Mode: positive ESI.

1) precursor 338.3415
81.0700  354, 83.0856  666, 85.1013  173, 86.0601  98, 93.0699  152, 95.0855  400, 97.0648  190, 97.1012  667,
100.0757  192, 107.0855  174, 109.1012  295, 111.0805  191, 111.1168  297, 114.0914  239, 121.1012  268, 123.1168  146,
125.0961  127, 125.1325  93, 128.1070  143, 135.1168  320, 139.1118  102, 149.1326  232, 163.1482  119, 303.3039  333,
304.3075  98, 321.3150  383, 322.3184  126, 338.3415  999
Likely formula C22H43NO ([M+H]+, ion C22H44NO+). Likely class: Fatty Acyls. Confidence 0.98. Observed at 6.2 min.
Peaks:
- 338.3415: C22H44NO+ (precursor)
- 321.3150: C22H41O+
- 303.3039: C22H39+
- 163.1482: C12H19+
- 149.1326: C11H17+
- 139.1118: C9H15O+
- 135.1168: C10H15+
- 128.1070: C7H14NO+
- 125.1325: C9H17+
- 125.0961: C8H13O+
- 123.1168: C9H15+
- 121.1012: C9H13+
- 114.0914: C6H12NO+
- 111.1168: C8H15+
- 111.0805: C7H11O+
- 109.1012: C8H13+
- 107.0855: C8H11+
- 100.0757: C5H10NO+
- 97.1012: C7H13+
- 97.0648: C6H9O+
- 95.0855: C7H11+
- 93.0699: C7H9+
- 86.0601: C4H8NO+
- 85.1013: C6H13+
- 83.0856: C6H11+
- 81.0700: C6H9+

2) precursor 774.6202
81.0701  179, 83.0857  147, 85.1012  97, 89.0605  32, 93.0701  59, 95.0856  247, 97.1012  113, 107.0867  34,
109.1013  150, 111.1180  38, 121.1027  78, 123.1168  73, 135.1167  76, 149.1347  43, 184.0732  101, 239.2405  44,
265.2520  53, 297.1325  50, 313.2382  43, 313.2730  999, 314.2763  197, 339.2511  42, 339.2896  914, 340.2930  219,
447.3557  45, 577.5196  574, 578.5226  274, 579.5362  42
Small ions: 135.1167 C10H15+, 123.1168 C9H15+, 109.1013 C8H13+, 97.1012 C7H13+, 95.0856 C7H11+, 93.0701 C7H9+, 85.1012 C6H13+, 83.0857 C6H11+, 81.0701 C6H9+. Observed at 6.1 min.

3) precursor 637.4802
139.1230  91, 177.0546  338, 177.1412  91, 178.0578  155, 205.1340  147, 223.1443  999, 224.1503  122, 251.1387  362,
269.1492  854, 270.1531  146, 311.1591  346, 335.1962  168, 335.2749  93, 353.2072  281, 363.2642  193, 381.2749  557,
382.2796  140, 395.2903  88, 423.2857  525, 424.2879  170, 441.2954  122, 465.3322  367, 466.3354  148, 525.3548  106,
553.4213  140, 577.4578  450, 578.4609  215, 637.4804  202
Neutral losses: C2H4O2 to 577.4578. Small ions: 139.1230 C8H15N2+. Observed at 6.1 min.

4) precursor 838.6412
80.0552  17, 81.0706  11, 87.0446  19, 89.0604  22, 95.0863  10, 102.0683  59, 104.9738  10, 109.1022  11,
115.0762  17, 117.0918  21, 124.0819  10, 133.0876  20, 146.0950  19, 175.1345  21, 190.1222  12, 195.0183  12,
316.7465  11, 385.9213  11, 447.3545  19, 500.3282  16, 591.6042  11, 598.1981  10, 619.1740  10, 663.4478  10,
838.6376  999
Likely the lipid HexCer 40:1;O4 (C46H89NO10, [M+Na]+). Another ion of the same compound would help confirm this. Confidence 0.77. Observed at 6.1 min.
Peaks:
- 838.6376: C46H89NNaO10+ (precursor)
- 190.1222: C12H16NO+
- 146.0950: C8H13NNa+
- 117.0918: C6H13O2+
- 115.0762: C6H11O2+
- 95.0863: C7H11+
- 87.0446: C4H7O2+
- 81.0706: C6H9+

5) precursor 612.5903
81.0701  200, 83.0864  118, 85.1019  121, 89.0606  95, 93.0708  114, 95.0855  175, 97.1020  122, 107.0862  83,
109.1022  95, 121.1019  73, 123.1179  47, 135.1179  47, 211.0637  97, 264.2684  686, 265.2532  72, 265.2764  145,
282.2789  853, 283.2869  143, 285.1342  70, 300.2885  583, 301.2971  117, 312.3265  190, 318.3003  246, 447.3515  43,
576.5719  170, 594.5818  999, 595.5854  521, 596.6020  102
Tentatively the lipid Cer 38:0;O3 (C38H77NO4, [M+H]+). Confidence 0.65. Observed at 6.0 min.
Peaks:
- 594.5818: C38H76NO3+
- 576.5719: C38H74NO2+
- 318.3003: C18H40NO3+
- 312.3265: C20H42NO+
- 300.2885: C18H38NO2+
- 282.2789: C18H36NO+
- 265.2532: C18H33O+
- 264.2684: C18H34N+
- 121.1019: C9H13+
- 107.0862: C8H11+
- 97.1020: C7H13+
- 95.0855: C7H11+
- 93.0708: C7H9+
- 85.1019: C6H13+
- 83.0864: C6H11+
- 81.0701: C6H9+

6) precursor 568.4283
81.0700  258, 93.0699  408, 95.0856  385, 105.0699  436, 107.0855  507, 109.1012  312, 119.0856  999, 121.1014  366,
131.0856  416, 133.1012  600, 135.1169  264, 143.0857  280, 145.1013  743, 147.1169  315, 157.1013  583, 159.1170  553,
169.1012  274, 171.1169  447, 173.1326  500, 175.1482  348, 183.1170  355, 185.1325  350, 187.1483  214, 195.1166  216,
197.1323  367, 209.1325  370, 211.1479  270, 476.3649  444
Small ions: 173.1326 C13H17+, 171.1169 C13H15+, 169.1012 C13H13+, 159.1170 C12H15+, 157.1013 C12H13+, 147.1169 C11H15+, 145.1013 C11H13+, 143.0857 C11H11+, 135.1169 C10H15+, 133.1012 C10H13+, 131.0856 C10H11+, 121.1014 C9H13+, 119.0856 C9H11+, 109.1012 C8H13+, 107.0855 C8H11+, 105.0699 C8H9+, 95.0856 C7H11+, 93.0699 C7H9+, 81.0700 C6H9+. Formula candidates: C36H59NO2P+ (score 0.13, explains 100%). Observed at 6.0 min.

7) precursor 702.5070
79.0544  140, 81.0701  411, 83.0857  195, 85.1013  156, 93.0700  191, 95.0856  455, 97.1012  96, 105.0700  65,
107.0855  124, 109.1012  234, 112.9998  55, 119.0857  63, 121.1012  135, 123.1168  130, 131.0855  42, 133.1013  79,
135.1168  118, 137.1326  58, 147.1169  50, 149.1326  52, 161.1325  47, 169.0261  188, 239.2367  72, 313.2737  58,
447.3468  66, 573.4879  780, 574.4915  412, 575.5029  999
Tentative composition C38H73NO8P+. Confidence 0.68. Observed at 6.1 min.
Peaks:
- 575.5029: C37H67O4+
- 573.4879: C37H65O4+
- 447.3468: C28H47O4+
- 313.2737: C19H37O3+
- 239.2367: C16H31O+
- 169.0261: C4H10O5P+
- 161.1325: C12H17+
- 149.1326: C11H17+
- 147.1169: C11H15+
- 137.1326: C10H17+
- 135.1168: C10H15+
- 133.1013: C10H13+
- 131.0855: C10H11+
- 123.1168: C9H15+
- 121.1012: C9H13+
- 119.0857: C9H11+
- 112.9998: CH6O4P+
- 109.1012: C8H13+
- 107.0855: C8H11+
- 105.0700: C8H9+
- 97.1012: C7H13+
- 95.0856: C7H11+
- 93.0700: C7H9+
- 85.1013: C6H13+
- 83.0857: C6H11+
- 81.0701: C6H9+
- 79.0544: C6H7+
Possible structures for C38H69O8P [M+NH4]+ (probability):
- 13% CCC=CCC=CCC=CCCCCCCCC(=O)OC(COC(=O)CCCCCCCCCCCCCCC)COP(=O)(O)OC
- 87% none of these

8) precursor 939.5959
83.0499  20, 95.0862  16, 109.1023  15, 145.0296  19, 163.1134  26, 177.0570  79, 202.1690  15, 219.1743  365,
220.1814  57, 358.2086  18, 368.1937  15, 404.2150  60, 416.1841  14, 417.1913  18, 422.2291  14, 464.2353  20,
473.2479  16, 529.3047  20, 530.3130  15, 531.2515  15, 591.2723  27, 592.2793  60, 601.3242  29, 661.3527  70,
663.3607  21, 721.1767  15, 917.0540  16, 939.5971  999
Tentatively CC(C)(C)c1cc(CCC(=O)OCC(CO)(COC(=O)CCc2cc(C(C)(C)C)c(O)c(C(C)(C)C)c2)COC(=O)CCc2cc(C(C)(C)C)c(O)c(C(C)(C)C)c2)cc(C(C)(C)C)c1O (C56H84O10, [M+Na]+). This scan alone may not settle the call. Confidence 0.62. Observed at 6.0 min.
Peaks:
- 939.5971: C56H84NaO10+ (precursor)
- 473.2479: C34H33O2+
- 417.1913: C23H29O7+
- 220.1814: C15H24O+•
- 219.1743: C15H23O+
- 95.0862: C7H11+
- 83.0499: C5H7O+
Possible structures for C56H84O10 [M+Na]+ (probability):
- 62% CC(C)(C)c1cc(CCC(=O)OCC(CO)(COC(=O)CCc2cc(C(C)(C)C)c(O)c(C(C)(C)C)c2)COC(=O)CCc2cc(C(C)(C)C)c(O)c(C(C)(C)C)c2)cc(C(C)(C)C)c1O
- 38% none of these

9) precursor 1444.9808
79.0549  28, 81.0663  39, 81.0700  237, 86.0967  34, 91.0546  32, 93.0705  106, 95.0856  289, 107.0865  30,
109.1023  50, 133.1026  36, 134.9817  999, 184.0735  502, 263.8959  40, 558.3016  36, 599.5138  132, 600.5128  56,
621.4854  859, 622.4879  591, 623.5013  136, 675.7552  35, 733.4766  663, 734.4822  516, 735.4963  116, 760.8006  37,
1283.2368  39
Small ions: 95.0856 C7H11+, 93.0705 C7H9+, 81.0700 C6H9+. Observed at 6.2 min.

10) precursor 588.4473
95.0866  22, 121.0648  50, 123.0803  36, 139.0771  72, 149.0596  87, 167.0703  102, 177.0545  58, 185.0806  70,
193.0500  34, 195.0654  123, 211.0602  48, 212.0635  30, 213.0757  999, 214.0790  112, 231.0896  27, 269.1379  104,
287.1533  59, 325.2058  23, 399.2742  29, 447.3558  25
Likely formula C32H58O8 ([M+NH4]+, ion C32H62NO8+). Likely class: Carboxylic acids and derivatives. Confidence 0.88. Observed at 6.1 min.
Peaks:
- 269.1379: C14H21O5+
- 213.0757: C10H13O5+
- 211.0602: C10H11O5+
- 195.0654: C10H11O4+
- 185.0806: C9H13O4+
- 177.0545: C10H9O3+
- 167.0703: C9H11O3+
- 149.0596: C9H9O2+
- 121.0648: C8H9O+
Possible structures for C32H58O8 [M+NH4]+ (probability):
- 27% tris(2-ethylhexyl) 2-acetyloxypropane-1,2,3-tricarboxylate, CCCCC(CC)COC(=O)CC(CC(=O)OCC(CC)CCCC)(OC(C)=O)C(=O)OCC(CC)CCCC
- 73% none of these

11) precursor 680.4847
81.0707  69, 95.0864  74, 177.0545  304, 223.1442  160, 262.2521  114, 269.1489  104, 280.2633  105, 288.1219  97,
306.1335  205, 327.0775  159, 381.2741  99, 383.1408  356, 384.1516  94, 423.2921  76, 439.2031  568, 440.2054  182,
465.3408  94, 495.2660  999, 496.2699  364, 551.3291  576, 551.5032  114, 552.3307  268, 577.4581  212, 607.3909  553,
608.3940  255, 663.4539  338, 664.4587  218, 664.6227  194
Tentatively Tris(2,4-di-tert-butylphenyl)phosphate, CC(C)(C)c1ccc(OP(=O)(Oc2ccc(C(C)(C)C)cc2C(C)(C)C)Oc2ccc(C(C)(C)C)cc2C(C)(C)C)c(C(C)(C)C)c1 (C42H63O4P, [M+NH4]+). Confidence 0.58. Observed at 6.1 min.
Peaks:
- 664.4587: C42H65O4P+•
- 663.4539: C42H64O4P+
- 607.3909: C38H56O4P+
- 551.3291: C34H48O4P+
- 495.2660: C30H40O4P+
- 439.2031: C26H32O4P+
- 383.1408: C22H24O4P+
- 327.0775: C18H16O4P+
- 280.2633: C18H34NO+
- 262.2521: C18H32N+
- 95.0864: C7H11+
- 81.0707: C6H9+
Possible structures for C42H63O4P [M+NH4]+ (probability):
- 58% Tris(2,4-di-tert-butylphenyl)phosphate, CC(C)(C)c1ccc(OP(=O)(Oc2ccc(C(C)(C)C)cc2C(C)(C)C)Oc2ccc(C(C)(C)C)cc2C(C)(C)C)c(C(C)(C)C)c1
- 42% none of these

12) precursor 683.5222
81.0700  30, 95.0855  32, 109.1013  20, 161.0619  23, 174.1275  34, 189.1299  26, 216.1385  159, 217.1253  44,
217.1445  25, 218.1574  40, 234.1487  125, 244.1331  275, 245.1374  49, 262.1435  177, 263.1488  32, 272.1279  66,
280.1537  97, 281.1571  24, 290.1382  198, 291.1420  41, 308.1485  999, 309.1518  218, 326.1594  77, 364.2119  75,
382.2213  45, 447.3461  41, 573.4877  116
Tentative composition C38H71N2O8+. Confidence 0.58. Observed at 6.1 min.
Peaks:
- 573.4877: C37H65O4+
- 447.3461: C28H47O4+
- 382.2213: C20H32NO6+
- 364.2119: C20H30NO5+
- 326.1594: C16H24NO6+
- 308.1485: C16H22NO5+
- 290.1382: C16H20NO4+
- 280.1537: C15H22NO4+
- 272.1279: C16H18NO3+
- 262.1435: C15H20NO3+
- 244.1331: C15H18NO2+
- 234.1487: C14H20NO2+
- 216.1385: C14H18NO+

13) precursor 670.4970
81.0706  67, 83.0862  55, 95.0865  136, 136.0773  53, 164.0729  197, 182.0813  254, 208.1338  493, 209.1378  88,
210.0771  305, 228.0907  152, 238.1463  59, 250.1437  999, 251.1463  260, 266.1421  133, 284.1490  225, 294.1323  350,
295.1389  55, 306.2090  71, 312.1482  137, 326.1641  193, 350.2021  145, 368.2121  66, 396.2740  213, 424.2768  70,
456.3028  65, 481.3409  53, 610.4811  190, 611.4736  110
Small ions: 83.0862 C6H11+, 81.0706 C6H9+. Observed at 6.1 min.

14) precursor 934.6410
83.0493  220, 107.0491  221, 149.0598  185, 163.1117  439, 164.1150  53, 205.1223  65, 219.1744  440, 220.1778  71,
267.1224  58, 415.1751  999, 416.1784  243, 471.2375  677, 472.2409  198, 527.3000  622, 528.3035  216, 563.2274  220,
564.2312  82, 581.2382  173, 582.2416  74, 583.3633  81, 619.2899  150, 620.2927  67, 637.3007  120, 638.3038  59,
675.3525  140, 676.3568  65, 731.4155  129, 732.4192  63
Likely CC(C)(C)c1cc(CCC(=O)OCC(CO)(COC(=O)CCc2cc(C(C)(C)C)c(O)c(C(C)(C)C)c2)COC(=O)CCc2cc(C(C)(C)C)c(O)c(C(C)(C)C)c2)cc(C(C)(C)C)c1O (C56H84O10, [M+NH4]+). Confidence 0.75. Observed at 6.0 min.
Peaks:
- 637.3007: C36H45O10+
- 583.3633: C35H51O7+
- 581.2382: C32H37O10+
- 527.3000: C31H43O7+
- 471.2375: C27H35O7+
- 415.1751: C23H27O7+
- 267.1224: C14H19O5+
- 219.1744: C15H23O+ (*Cc1cc(C(C)(C)C)c(O)c(C(C)(C)C)c1)
- 205.1223: C13H17O2+
- 163.1117: C11H15O+
- 149.0598: C9H9O2+
- 107.0491: C7H7O+ hydroxybenzyl
- 83.0493: C5H7O+
Possible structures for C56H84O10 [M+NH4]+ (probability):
- 75% CC(C)(C)c1cc(CCC(=O)OCC(CO)(COC(=O)CCc2cc(C(C)(C)C)c(O)c(C(C)(C)C)c2)COC(=O)CCc2cc(C(C)(C)C)c(O)c(C(C)(C)C)c2)cc(C(C)(C)C)c1O
- 25% none of these

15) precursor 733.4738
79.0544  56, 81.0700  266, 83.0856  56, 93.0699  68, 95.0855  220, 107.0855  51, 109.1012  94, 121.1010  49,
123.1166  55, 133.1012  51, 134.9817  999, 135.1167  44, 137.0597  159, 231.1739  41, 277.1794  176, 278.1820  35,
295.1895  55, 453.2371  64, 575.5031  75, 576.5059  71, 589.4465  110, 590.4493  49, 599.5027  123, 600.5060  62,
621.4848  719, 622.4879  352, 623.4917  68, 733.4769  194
[M+Na]+ of C40H71O8P; a weak lead is CCCCCC=CCC=CCCCCCCCC(=O)OCC(COP(=O)(O)OC)OC(=O)CCCCCCCC=CCC=CCCCCC or something close to it. This scan alone may not settle the call. Confidence 0.57. Observed at 6.2 min.
Peaks:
- 733.4769: C40H71NaO8P+ (precursor)
- 453.2371: C22H39NaO6P+
- 277.1794: C17H25O3+
- 231.1739: C16H23O+
- 137.0597: C8H9O2+
- 135.1167: C10H15+
- 134.9817: CH5NaO4P+
- 133.1012: C10H13+
- 123.1166: C9H15+
- 121.1010: C9H13+
- 109.1012: C8H13+
- 107.0855: C8H11+
- 95.0855: C7H11+
- 93.0699: C7H9+
- 83.0856: C6H11+
- 81.0700: C6H9+
- 79.0544: C6H7+
Possible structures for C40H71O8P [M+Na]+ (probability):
- 57% CCCCCC=CCC=CCCCCCCCC(=O)OCC(COP(=O)(O)OC)OC(=O)CCCCCCCC=CCC=CCCCCC
- 3% CCC=CCC=CCC=CCCCCCCCCCC(=O)OC(COC(=O)CCCCCCCC=CCCCCCC)COP(=O)(O)OC
- 40% none of these

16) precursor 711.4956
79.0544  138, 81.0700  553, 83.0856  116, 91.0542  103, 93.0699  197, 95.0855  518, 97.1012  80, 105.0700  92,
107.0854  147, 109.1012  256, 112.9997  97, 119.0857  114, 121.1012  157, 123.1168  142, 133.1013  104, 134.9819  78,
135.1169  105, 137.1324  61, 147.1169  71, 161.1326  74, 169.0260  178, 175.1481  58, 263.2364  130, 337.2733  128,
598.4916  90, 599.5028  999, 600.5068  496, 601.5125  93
[M+H]+ of C40H71O8P; a weak lead is CCCCCC=CCC=CCCCCCCCC(=O)OCC(COP(=O)(O)OC)OC(=O)CCCCCCCC=CCC=CCCCCC or something close to it. Likely class: Glycerophospholipids. Confidence 0.56. Observed at 6.1 min.
Peaks:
- 599.5028: C39H67O4+
- 337.2733: C21H37O3+
- 263.2364: C18H31O+
- 175.1481: C13H19+
- 169.0260: C4H10O5P+
- 161.1326: C12H17+
- 147.1169: C11H15+
- 137.1324: C10H17+
- 135.1169: C10H15+
- 133.1013: C10H13+
- 123.1168: C9H15+
- 121.1012: C9H13+
- 119.0857: C9H11+
- 112.9997: CH6O4P+
- 109.1012: C8H13+
- 107.0854: C8H11+
- 105.0700: C8H9+
- 97.1012: C7H13+
- 95.0855: C7H11+
- 93.0699: C7H9+
- 91.0542: C7H7+
- 83.0856: C6H11+
- 81.0700: C6H9+
- 79.0544: C6H7+
Possible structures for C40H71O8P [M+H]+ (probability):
- 56% CCCCCC=CCC=CCCCCCCCC(=O)OCC(COP(=O)(O)OC)OC(=O)CCCCCCCC=CCC=CCCCCC
- 44% none of these

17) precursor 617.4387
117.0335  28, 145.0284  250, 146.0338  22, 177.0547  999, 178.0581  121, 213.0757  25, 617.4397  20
[M+H]+ of C37H60O7; a weak lead is COc1cc(C=CC(=O)OCC2COC(=O)CCCCCCCCCCCCCCCCCCCCCCCO2)ccc1O or something close to it. Confidence 0.51. Observed at 6.1 min.
Peaks:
- 617.4397: C37H61O7+ (precursor)
- 177.0547: C10H9O3+
- 145.0284: C9H5O2+
Possible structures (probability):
- 32% COc1cc(C=CC(=O)OCC2COC(=O)CCCCCCCCCCCCCCCCCCCCCCCO2)ccc1O as [M+H]+
- 9% COc1cc(C=CC(=O)OCCCCCCCCCCCCCCCCCCCCCCCC(=O)OCC(O)CO)ccc1O as [M+H-H2O]+
- 59% none of these

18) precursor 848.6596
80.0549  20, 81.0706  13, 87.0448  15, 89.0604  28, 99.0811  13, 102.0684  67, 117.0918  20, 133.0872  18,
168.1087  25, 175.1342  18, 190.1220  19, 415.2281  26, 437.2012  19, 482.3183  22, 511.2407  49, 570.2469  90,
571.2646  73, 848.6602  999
Composition C48H91NNaO9+; not identified further. Another ion of the same compound would help confirm this. Observed at 6.2 min.

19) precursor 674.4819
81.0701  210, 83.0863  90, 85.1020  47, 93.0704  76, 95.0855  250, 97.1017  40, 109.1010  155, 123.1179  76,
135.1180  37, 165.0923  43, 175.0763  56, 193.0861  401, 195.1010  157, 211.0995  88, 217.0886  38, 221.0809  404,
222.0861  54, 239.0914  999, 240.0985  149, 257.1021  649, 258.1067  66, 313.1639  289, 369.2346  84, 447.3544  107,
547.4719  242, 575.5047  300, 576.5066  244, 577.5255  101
Tentatively the lipid PA 34:2 (C37H69O8P, [M+H]+). The selected precursor is its M+1 isotope peak. Confidence 0.61. Observed at 6.0 min.

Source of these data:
Source: Zea mays
MS platform: Q-Exactive
Preparation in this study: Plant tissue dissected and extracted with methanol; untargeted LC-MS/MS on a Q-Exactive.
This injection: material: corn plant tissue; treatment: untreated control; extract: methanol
Project: Corn-Bacillus Interaction V
